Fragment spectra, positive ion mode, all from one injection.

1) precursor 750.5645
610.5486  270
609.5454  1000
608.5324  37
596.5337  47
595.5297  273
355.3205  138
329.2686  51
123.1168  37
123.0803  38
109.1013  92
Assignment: Ion formula probably C40H81NO9P+. Likely class: Glycerophospholipids. RT = 8.4 min.
Annotated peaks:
  609.5454 = C38H73O5+
  595.5297 = C37H71O5+
  355.3205 = C22H43O3+
  329.2686 = C19H37O4+
  109.1013 = C8H13+

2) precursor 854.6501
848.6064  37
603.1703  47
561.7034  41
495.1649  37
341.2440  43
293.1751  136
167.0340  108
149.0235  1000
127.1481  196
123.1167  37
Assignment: Ion formula probably C52H88NO8+. Likely class: Benzene and substituted derivatives. This ion alone may not settle the call. RT = 8.9 min.
Annotated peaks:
  293.1751 = C17H25O4+
  167.0340 = C8H7O4+
  149.0235 = C8H5O3+
  127.1481 = C9H19+

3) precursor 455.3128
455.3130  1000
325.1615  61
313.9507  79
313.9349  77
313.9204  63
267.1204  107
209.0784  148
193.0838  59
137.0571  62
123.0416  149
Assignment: Ion formula probably C27H44NaO4+. RT = 9.0 min.
Annotated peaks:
  455.3130 = C27H44NaO4+ precursor
  209.0784 = C9H14NaO4+
  193.0838 = C9H14NaO3+
  137.0571 = C6H10NaO2+
  123.0416 = C5H8NaO2+

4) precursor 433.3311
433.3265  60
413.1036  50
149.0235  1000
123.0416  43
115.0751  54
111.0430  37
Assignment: Likely formula C27H44O4 ([M+H]+, ion C27H45O4+). Likely class: Benzene and substituted derivatives. RT = 9.1 min.
Annotated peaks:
  433.3265 = C27H45O4+ precursor
  149.0235 = C8H5O3+
  115.0751 = C6H11O2+
Ranked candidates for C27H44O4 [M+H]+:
  2-O-decyl 1-O-nonyl benzene-1,2-dicarboxylate, CCCCCCCCCCOC(=O)c1ccccc1C(=O)OCCCCCCCCC: 0.16
  CCCCCCCCCCCCCCOC(=O)c1ccccc1C(=O)OCCC(C)C: 0.06
  CCCCCCCCCCCCCOC(=O)c1ccccc1C(=O)OC(CC)C(C)C: 0.06
  CCCOC(=O)c1ccccc1C(=O)OCCCCCCCCCCCCCC(C)C: 0.05
  1-O-dodecyl 2-O-heptan-2-yl benzene-1,2-dicarboxylate, CCCCCCCCCCCCOC(=O)c1ccccc1C(=O)OC(C)CCCCC: 0.04
  not listed: 0.63

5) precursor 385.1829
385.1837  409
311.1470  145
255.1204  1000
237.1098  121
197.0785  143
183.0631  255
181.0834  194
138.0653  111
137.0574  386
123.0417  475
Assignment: Ion formula probably C17H30NaO8+. RT = 9.6 min.
Annotated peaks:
  385.1837 = C17H30NaO8+ precursor
  311.1470 = C14H24NaO6+ (C3H6O2 lost)
  255.1204 = C11H20NaO5+
  237.1098 = C11H18NaO4+
  197.0785 = C8H14NaO4+
  183.0631 = C7H12NaO4+
  181.0834 = C8H14NaO3+
  137.0574 = C6H10NaO2+
  123.0417 = C5H8NaO2+

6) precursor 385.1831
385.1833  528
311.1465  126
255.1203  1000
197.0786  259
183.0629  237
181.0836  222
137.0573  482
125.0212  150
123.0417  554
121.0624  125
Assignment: Ion formula probably C17H30NaO8+. RT = 10.1 min.
Annotated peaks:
  385.1833 = C17H30NaO8+ precursor
  311.1465 = C14H24NaO6+ (C3H6O2 lost)
  255.1203 = C11H20NaO5+
  197.0786 = C8H14NaO4+
  183.0629 = C7H12NaO4+
  181.0836 = C8H14NaO3+
  137.0573 = C6H10NaO2+
  125.0212 = C4H6NaO3+
  123.0417 = C5H8NaO2+
  121.0624 = C6H10NaO+

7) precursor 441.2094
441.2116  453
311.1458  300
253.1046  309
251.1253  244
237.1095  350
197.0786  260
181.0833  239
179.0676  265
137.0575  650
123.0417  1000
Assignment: Likely formula C20H34O9 ([M+Na]+, ion C20H34NaO9+). RT = 10.3 min.
Annotated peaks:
  441.2116 = C20H34NaO9+ precursor
  311.1458 = C14H24NaO6+
  253.1046 = C11H18NaO5+
  251.1253 = C12H20NaO4+
  237.1095 = C11H18NaO4+
  197.0786 = C8H14NaO4+
  181.0833 = C8H14NaO3+
  179.0676 = C8H12NaO3+
  137.0575 = C6H10NaO2+
  123.0417 = C5H8NaO2+

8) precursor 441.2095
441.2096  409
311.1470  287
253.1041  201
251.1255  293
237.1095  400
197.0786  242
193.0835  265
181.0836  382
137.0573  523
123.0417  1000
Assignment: Likely formula C20H34O9 ([M+Na]+, ion C20H34NaO9+). RT = 10.7 min.
Annotated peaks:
  441.2096 = C20H34NaO9+ precursor
  311.1470 = C14H24NaO6+
  253.1041 = C11H18NaO5+
  251.1255 = C12H20NaO4+
  237.1095 = C11H18NaO4+
  197.0786 = C8H14NaO4+
  193.0835 = C9H14NaO3+
  181.0836 = C8H14NaO3+
  137.0573 = C6H10NaO2+
  123.0417 = C5H8NaO2+

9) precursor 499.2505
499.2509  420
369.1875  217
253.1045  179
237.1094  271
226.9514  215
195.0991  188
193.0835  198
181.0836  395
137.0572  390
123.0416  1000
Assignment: Ion formula probably C23H40NaO10+. A better scan would help confirm this. RT = 10.7 min.
Annotated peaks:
  499.2509 = C23H40NaO10+ precursor
  369.1875 = C17H30NaO7+
  253.1045 = C11H18NaO5+
  237.1094 = C11H18NaO4+
  195.0991 = C9H16NaO3+
  193.0835 = C9H14NaO3+
  181.0836 = C8H14NaO3+
  137.0572 = C6H10NaO2+
  123.0416 = C5H8NaO2+

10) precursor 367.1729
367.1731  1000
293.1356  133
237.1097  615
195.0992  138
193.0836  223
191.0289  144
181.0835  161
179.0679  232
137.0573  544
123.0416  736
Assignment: Likely formula C17H28O7 ([M+Na]+, ion C17H28NaO7+). RT = 10.7 min.
Annotated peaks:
  367.1731 = C17H28NaO7+ precursor
  293.1356 = C14H22NaO5+ (C3H6O2 lost)
  237.1097 = C11H18NaO4+
  195.0992 = C9H16NaO3+
  193.0836 = C9H14NaO3+
  181.0835 = C8H14NaO3+
  179.0679 = C8H12NaO3+
  137.0573 = C6H10NaO2+
  123.0416 = C5H8NaO2+

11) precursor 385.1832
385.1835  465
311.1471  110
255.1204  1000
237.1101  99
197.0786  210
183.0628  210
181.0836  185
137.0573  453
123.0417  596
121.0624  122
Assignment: Ion formula probably C17H30NaO8+. RT = 10.7 min.
Annotated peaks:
  385.1835 = C17H30NaO8+ precursor
  311.1471 = C14H24NaO6+ (C3H6O2 lost)
  255.1204 = C11H20NaO5+
  237.1101 = C11H18NaO4+
  197.0786 = C8H14NaO4+
  183.0628 = C7H12NaO4+
  181.0836 = C8H14NaO3+
  137.0573 = C6H10NaO2+
  123.0417 = C5H8NaO2+
  121.0624 = C6H10NaO+

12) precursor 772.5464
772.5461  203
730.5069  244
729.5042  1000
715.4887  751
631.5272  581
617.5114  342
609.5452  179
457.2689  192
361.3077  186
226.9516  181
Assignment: Tentatively the lipid PE 35:0;O (C40H80NO9P, [M+Na]+). This ion alone may not settle the call. RT = 10.7 min.
Annotated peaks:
  772.5461 = C40H80NNaO9P+ precursor
  729.5042 = C38H75NaO9P+ (C2H5N lost)
  715.4887 = C37H73NaO9P+ (C3H7N lost)
  631.5272 = C38H72NaO5+
  457.2689 = C22H43NaO6P+
  361.3077 = C22H42NaO2+

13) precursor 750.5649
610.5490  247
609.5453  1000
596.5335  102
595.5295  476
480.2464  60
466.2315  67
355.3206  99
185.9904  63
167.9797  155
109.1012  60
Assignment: Ion formula probably C40H81NO9P+. Likely class: Glycerophospholipids. RT = 10.7 min.
Annotated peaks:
  609.5453 = C38H73O5+
  595.5295 = C37H71O5+
  355.3206 = C22H43O3+
  109.1012 = C8H13+

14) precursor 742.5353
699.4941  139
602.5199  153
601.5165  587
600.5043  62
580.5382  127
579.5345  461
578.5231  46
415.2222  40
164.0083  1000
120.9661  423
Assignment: Tentatively the lipid PE 34:0 (C39H78NO8P, [M+Na]+). RT = 10.8 min.
Annotated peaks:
  699.4941 = C37H73NaO8P+ (C2H5N lost)
  601.5165 = C37H70NaO4+
  415.2222 = C19H37NaO6P+
  164.0083 = C2H8NNaO4P+

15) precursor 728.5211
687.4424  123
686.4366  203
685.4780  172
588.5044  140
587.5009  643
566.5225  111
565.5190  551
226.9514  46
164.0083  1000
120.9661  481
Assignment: Tentatively the lipid PE 33:0 (C38H76NO8P, [M+Na]+). RT = 10.8 min.
Annotated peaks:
  685.4780 = C36H71NaO8P+ (C2H5N lost)
  587.5009 = C36H68NaO4+
  164.0083 = C2H8NNaO4P+

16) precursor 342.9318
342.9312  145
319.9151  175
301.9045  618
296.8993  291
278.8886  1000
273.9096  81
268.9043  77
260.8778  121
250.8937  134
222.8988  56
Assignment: Likely inorganic or metal-containing ion. RT = 11.0 min

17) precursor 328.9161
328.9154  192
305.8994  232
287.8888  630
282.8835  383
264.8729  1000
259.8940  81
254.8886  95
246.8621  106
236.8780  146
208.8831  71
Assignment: Likely inorganic or metal-containing ion. RT = 11.0 min

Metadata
Species: Streptomyces sp.
Acquired on: Q Exactive
Sample: extract: methanol; medium: ISP-2 agar; time: 14 days; method: C18 reversed phase, positive mode DDA, Q Exactive; material: culture extract
Title: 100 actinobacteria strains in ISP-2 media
